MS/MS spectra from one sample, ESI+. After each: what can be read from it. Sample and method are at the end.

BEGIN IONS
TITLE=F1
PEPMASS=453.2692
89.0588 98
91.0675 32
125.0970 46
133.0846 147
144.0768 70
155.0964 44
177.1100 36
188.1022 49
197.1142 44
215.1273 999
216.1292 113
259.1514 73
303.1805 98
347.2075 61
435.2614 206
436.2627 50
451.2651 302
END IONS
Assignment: C21H41O10+; most likely C21H40O10 as [M+H]+. No structure assigned. A better scan would help confirm this. Elutes at 3.6 min.
Fragment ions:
89.0588 = C4H9O2+
133.0846 = C6H13O3+
215.1273 = C11H19O4+
303.1805 = C15H27O6+
Ranked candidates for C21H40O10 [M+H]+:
O=C(O)CCCCCCCC(=O)OCCOCCOCCOCCOCCOCCO (in silico): 0.15
other: 0.85

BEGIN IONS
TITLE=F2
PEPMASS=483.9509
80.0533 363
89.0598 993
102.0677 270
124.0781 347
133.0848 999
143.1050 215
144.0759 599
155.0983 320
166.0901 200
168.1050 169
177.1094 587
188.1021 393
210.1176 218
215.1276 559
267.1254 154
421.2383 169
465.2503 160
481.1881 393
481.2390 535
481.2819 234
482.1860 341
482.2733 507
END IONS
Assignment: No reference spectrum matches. No formula scored well. Low-mass fragments fit 144.0759 C5H10N3O2+, 89.0598 C4H9O2+. Elutes at 3.6 min.

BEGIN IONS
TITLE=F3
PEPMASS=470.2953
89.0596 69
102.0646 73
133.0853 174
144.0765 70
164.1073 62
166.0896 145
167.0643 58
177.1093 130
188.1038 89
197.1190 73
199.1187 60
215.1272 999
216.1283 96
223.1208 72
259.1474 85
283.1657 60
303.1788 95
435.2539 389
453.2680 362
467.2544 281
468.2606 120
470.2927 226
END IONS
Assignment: C21H44NO10+; most likely C21H40O10 as [M+NH4]+. No structure assigned. Elutes at 3.6 min.
Fragment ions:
89.0596 = C4H9O2+
133.0853 = C6H13O3+
164.1073 = C10H14NO+
215.1272 = C11H19O4+
453.2680 = C21H41O10+ loss of NH3
470.2927 = C21H44NO10+ precursor
Ranked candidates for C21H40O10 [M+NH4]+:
O=C(O)CCCCCCCC(=O)OCCOCCOCCOCCOCCOCCO (in silico): 0.17
other: 0.83

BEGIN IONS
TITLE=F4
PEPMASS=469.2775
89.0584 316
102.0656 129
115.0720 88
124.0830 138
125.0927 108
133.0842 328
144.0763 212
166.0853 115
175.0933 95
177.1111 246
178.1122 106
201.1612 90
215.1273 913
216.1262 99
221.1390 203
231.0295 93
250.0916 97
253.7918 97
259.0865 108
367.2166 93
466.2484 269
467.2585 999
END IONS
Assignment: Best ion formula, uncertain: C23H42NaO8+. The call may need more than this one scan. Elutes at 3.6 min.

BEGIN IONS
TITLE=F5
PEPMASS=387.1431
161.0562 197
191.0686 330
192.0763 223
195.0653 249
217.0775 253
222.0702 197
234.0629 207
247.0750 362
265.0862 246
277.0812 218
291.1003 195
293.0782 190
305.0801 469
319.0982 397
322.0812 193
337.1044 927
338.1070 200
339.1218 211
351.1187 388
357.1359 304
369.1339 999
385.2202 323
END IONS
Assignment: Ion formula C21H23O7+; adduct and structure open. A better scan would help confirm this. Elutes at 3.5 min.

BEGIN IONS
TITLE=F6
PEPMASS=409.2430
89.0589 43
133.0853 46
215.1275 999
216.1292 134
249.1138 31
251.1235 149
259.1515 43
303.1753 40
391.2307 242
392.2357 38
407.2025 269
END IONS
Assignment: [M+H]+ of C19H36O9; a weak lead is C#CCOCCOCCOCCOCCOCCOCCOCCOCCO or something close to it. A better scan would help confirm this. Elutes at 3.5 min.
Fragment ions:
89.0589 = C4H9O2+
133.0853 = C6H13O3+
215.1275 = C11H19O4+
391.2307 = C19H35O8+ loss of H2O
Ranked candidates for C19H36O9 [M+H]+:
C#CCOCCOCCOCCOCCOCCOCCOCCOCCO: 0.35
CC(C)=CC(=O)OCCOCCOCCOCCOCCOCCOCCO: 0.05
other: 0.60

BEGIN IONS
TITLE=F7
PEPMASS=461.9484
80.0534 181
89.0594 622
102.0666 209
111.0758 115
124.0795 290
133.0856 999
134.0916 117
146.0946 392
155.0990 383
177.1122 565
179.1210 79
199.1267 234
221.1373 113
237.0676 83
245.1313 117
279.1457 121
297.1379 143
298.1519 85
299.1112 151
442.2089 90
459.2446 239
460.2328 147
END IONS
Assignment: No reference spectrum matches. No formula scored well. Low-mass fragments fit 133.0856 C6H13O3+, 89.0594 C4H9O2+. Elutes at 3.6 min.

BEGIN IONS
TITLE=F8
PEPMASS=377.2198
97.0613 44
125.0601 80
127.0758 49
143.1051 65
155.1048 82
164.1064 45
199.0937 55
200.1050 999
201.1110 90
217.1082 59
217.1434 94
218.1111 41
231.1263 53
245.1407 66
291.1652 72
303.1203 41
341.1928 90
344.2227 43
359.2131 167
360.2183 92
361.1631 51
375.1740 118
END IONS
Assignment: Best ion formula, uncertain: C22H30N2NaO2+. This ion alone may not settle the call. Elutes at 3.5 min.

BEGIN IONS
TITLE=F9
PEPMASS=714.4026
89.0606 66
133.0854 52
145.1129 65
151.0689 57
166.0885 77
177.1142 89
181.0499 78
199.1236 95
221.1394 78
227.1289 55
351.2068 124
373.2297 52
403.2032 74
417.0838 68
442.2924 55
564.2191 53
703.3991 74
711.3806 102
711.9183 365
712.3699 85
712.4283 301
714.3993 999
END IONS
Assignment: Best ion formula, uncertain: C34H61NNaO13+. This ion alone may not settle the call. Elutes at 3.6 min.

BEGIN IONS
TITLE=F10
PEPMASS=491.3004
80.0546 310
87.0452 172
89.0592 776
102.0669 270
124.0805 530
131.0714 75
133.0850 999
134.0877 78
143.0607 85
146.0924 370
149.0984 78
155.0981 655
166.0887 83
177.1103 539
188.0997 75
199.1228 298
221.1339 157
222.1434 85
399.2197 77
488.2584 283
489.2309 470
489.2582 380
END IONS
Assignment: Best ion formula, uncertain: C28H43O7+. A better scan would help confirm this. Elutes at 3.7 min.

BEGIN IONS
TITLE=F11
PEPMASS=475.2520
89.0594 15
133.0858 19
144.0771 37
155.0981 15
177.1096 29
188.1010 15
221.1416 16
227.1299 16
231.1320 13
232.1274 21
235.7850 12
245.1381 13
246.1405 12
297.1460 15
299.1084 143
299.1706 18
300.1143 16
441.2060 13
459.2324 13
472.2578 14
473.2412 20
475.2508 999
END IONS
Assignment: C21H40NaO10+; most likely C21H40O10 as [M+Na]+. No structure assigned. This ion alone may not settle the call. Elutes at 3.6 min.
Fragment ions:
89.0594 = C4H9O2+
133.0858 = C6H13O3+
245.1381 = C12H21O5+
299.1084 = C12H20NaO7+
475.2508 = C21H40NaO10+ precursor

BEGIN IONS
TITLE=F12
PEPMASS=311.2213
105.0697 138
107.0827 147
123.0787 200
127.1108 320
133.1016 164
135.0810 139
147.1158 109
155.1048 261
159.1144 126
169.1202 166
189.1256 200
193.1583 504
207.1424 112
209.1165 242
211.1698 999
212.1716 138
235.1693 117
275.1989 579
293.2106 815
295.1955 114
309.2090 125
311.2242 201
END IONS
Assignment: Ion formula C18H31O4+; adduct and structure open. A better scan would help confirm this. Elutes at 3.7 min.
Fragment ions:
105.0697 = C8H9+
127.1108 = C8H15O+
133.1016 = C10H13+
147.1158 = C11H15+
193.1583 = C13H21O+
209.1165 = C12H17O3+
235.1693 = C15H23O2+ loss of C3H8O2
275.1989 = C18H27O2+ loss of 2 H2O
293.2106 = C18H29O3+ loss of H2O

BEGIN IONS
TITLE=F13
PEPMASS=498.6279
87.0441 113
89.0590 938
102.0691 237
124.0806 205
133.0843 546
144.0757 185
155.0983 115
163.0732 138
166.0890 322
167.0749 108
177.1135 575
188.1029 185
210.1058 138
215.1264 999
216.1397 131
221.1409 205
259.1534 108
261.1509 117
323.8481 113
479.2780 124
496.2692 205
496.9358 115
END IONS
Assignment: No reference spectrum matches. No formula scored well. Low-mass fragments fit 144.0757 C5H10N3O2+, 89.0590 C4H9O2+, 87.0441 C4H7O2+. Elutes at 3.7 min.

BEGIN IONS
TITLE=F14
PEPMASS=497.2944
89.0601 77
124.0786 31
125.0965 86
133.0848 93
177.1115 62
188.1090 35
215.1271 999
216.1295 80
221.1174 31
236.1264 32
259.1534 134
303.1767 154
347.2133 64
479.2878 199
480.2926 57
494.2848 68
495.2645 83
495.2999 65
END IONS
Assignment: C23H45O11+; most likely C23H44O11 as [M+H]+. No structure assigned. A better scan would help confirm this. Elutes at 3.6 min.
Fragment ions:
89.0601 = C4H9O2+
125.0965 = C8H13O+
133.0848 = C6H13O3+
177.1115 = C8H17O4+
215.1271 = C11H19O4+
259.1534 = C13H23O5+
Ranked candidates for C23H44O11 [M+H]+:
O=C(CCCCCCCC(=O)OCCOCCOCCOCCO)OCCOCCOCCO (in silico): 0.06
O=C(O)CCCCCCCC(=O)OCCOCCOCCOCCOCCOCCOCCO (in silico): 0.04
other: 0.90

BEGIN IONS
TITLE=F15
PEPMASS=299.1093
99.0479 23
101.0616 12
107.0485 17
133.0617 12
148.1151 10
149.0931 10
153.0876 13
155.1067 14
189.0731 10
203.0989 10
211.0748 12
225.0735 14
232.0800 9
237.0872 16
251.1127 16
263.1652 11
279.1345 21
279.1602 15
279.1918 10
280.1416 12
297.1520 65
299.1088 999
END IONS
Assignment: Best ion formula, uncertain: C12H20NaO7+. A better scan would help confirm this. Elutes at 3.6 min.
